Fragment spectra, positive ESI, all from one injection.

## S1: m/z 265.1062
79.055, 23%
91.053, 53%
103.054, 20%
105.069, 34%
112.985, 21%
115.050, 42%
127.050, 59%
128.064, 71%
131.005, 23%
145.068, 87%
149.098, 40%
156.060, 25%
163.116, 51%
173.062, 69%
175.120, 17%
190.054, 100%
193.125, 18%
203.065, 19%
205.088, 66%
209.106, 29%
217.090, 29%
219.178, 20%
Composition C14H17O5+; not identified further. A better scan would help confirm this. Much of the strong signal is not assigned to this ion. RT 17.2 min.

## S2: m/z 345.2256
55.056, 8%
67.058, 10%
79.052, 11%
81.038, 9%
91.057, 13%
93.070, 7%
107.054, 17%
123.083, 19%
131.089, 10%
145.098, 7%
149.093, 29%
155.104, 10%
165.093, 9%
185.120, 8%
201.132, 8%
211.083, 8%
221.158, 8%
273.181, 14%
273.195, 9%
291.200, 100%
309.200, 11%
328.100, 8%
Tentative composition C18H33O6+. Much of the strong signal is not assigned to this ion. RT 17.2 min.

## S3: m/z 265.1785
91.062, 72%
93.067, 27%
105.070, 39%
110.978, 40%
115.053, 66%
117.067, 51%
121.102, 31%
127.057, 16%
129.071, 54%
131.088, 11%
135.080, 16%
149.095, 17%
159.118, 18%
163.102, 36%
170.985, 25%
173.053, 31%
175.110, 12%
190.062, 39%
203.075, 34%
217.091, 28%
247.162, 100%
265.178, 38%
Tentative composition C16H25O3+. A better scan would help confirm this. Much of the strong signal is not assigned to this ion. RT 17.2 min.

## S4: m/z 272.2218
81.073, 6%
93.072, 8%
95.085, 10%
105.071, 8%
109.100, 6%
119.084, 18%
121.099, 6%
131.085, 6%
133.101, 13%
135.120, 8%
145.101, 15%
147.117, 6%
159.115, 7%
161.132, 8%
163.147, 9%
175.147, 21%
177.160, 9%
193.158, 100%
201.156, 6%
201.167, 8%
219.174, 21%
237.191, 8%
Not annotated. RT 17.2 min.

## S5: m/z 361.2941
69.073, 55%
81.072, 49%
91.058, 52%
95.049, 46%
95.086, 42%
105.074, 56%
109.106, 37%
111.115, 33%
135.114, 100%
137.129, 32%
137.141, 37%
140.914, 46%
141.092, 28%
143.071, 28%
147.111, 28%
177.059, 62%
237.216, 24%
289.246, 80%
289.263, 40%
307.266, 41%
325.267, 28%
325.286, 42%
Composition C20H41O5+; not identified further. A better scan would help confirm this. Much of the strong signal is not assigned to this ion. RT 17.2 min.

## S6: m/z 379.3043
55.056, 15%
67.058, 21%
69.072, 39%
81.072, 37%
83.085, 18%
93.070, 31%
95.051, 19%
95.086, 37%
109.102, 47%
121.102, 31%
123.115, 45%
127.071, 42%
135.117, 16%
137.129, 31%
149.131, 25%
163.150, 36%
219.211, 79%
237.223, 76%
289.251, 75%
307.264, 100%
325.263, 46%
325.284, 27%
Tentative composition C20H43O6+. Another ion of the same compound would help confirm this. RT 17.2 min.

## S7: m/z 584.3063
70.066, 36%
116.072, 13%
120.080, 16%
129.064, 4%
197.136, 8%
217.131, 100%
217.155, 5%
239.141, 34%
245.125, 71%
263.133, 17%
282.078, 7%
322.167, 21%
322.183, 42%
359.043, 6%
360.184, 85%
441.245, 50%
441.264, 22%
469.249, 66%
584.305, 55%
C30H42N5O7+; most likely C30H41N5O7 as [M+H]+. No structure assigned. Class: Polypeptides. A better scan would help confirm this. RT 17.2 min.
Fragment ions: 217.155 C10H21N2O3+; 239.141 C15H17N3+•; 245.125 C9H17N4O4+; 441.245 C28H31N3O2+•; 584.305 C30H42N5O7+ (precursor)
Possible structures for C30H41N5O7 [M+H]+ (probability): CCC(C)C(NC(=O)C1CCC(=O)N1)C(=O)N1CCCC1C(=O)NC(Cc1ccccc1)C(=O)N1CCCC1C(=O)O (in silico) (0.11); other (0.89)

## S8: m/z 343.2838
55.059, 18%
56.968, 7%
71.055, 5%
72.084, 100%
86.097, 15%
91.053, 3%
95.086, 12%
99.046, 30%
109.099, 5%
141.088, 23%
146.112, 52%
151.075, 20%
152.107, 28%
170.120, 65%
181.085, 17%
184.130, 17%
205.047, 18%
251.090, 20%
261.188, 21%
Low-mass fragments fit 95.086 C7H11+, 86.097 C5H12N+. RT 17.2 min.

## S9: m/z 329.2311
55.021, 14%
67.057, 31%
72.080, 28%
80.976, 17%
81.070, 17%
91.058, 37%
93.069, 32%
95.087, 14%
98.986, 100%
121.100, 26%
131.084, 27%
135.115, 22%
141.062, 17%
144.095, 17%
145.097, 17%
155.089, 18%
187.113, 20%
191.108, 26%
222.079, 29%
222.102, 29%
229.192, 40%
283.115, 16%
Low-mass fragments fit 95.087 C7H11+, 81.070 C6H9+, 72.080 C4H10N+. RT 17.2 min.

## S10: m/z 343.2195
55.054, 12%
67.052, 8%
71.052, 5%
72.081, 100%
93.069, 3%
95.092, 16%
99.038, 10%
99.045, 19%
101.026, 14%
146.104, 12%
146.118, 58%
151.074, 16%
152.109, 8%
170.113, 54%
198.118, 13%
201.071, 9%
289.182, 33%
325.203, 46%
Low-mass fragments fit 72.081 C4H10N+, 55.054 C4H7+. RT 17.2 min.

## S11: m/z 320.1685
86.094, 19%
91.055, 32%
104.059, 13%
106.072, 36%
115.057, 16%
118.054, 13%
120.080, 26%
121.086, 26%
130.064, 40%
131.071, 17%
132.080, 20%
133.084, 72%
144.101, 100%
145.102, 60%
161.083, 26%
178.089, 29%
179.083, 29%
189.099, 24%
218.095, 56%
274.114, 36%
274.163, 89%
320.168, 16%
Tentative composition C17H23N2O4+. The selected precursor is its M+1 isotope peak. RT 17.2 min.

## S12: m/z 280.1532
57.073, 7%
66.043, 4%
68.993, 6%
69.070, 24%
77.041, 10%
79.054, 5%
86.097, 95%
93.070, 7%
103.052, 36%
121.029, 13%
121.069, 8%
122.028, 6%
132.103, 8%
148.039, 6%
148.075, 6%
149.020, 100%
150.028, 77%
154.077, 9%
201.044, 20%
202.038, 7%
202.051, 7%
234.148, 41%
Neutral losses: CH2O2 to 234.148. Low-mass fragments fit 93.070 C7H9+, 86.097 C5H12N+, 69.070 C5H9+. RT 17.3 min.

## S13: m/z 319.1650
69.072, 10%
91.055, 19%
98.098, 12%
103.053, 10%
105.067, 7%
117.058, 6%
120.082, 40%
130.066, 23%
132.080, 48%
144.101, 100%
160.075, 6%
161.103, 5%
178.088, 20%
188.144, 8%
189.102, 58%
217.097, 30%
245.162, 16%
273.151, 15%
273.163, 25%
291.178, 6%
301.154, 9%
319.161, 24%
C17H23N2O4+; most likely C17H22N2O4 as [M+H]+. No structure assigned. RT 17.3 min.
Fragment ions: 91.055 C7H7+; 105.067 C3H9N2O2+; 120.082 C8H10N+ (loss of C9H13NO4); 130.066 C9H8N+ (loss of C8H15NO4); 132.080 C9H10N+ (loss of C8H13NO4); 160.075 C10H10NO+ (loss of C7H13NO3); 188.144 C13H18N+ (loss of C4H5NO4); 189.102 C11H13N2O+ (loss of C6H10O3); 217.097 C12H13N2O2+ (loss of C5H10O2); 301.154 C17H21N2O3+ (loss of H2O)

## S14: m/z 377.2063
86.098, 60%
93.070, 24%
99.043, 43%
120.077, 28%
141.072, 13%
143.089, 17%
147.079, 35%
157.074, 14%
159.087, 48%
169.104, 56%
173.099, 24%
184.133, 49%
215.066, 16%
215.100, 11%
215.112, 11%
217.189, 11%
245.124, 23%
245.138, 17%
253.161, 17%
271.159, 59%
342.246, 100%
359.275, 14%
Low-mass fragments fit 93.070 C7H9+, 86.098 C5H12N+. RT 17.3 min.

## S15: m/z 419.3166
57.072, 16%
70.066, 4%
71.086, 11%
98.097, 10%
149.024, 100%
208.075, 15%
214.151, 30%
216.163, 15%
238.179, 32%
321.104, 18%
Composition C26H43O4+; not identified further. RT 17.3 min.

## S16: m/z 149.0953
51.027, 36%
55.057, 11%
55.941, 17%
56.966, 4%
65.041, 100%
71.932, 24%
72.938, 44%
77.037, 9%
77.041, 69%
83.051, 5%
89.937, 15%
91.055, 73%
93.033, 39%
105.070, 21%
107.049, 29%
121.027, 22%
C10H13O+; most likely C10H12O as [M+H]+. No structure assigned. Much of the strong signal is not assigned to this ion. RT 17.3 min.

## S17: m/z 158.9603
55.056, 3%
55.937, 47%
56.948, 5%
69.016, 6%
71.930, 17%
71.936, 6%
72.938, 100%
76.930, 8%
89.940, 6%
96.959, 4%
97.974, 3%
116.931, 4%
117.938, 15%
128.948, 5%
Reads as inorganic or metal-containing ion. RT 17.3 min.

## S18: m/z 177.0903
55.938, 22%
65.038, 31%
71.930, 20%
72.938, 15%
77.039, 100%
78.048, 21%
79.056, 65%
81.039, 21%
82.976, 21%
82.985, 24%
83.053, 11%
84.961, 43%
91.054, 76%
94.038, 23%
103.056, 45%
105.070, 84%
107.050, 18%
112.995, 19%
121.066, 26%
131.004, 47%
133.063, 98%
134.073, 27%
Tentative composition C11H13O2+. This spectrum alone may not be enough to confirm it. RT 17.3 min.

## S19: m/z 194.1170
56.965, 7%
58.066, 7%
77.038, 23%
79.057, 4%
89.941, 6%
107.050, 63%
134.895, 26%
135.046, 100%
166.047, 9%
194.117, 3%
Tentative composition C11H16NO2+. Another ion of the same compound would help confirm this. Much of the strong signal is not assigned to this ion. RT 17.3 min.

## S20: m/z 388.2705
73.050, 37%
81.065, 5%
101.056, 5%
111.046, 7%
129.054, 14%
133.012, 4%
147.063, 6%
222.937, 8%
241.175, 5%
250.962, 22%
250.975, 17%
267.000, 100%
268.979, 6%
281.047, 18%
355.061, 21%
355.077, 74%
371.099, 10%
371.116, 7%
Reads as siloxane background ion. RT 17.4 min.

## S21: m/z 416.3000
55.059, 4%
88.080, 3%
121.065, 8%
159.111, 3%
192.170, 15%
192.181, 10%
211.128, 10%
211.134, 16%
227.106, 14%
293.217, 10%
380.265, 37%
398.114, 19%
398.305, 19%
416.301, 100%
Tentative composition C22H42NO6+. Another ion of the same compound would help confirm this. RT 17.4 min.

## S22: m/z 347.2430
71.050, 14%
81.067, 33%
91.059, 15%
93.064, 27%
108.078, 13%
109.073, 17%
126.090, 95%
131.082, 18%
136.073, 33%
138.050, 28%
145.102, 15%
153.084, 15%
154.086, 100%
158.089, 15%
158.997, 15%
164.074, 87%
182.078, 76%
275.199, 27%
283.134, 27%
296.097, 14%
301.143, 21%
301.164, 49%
Tentative composition C19H31N4O2+. RT 17.4 min.

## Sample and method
Source given for the study: vinegar
Mass spectrometer: Agilent 5977B,  TripleTOF5600
Run details: material: commercial vinegar
Study: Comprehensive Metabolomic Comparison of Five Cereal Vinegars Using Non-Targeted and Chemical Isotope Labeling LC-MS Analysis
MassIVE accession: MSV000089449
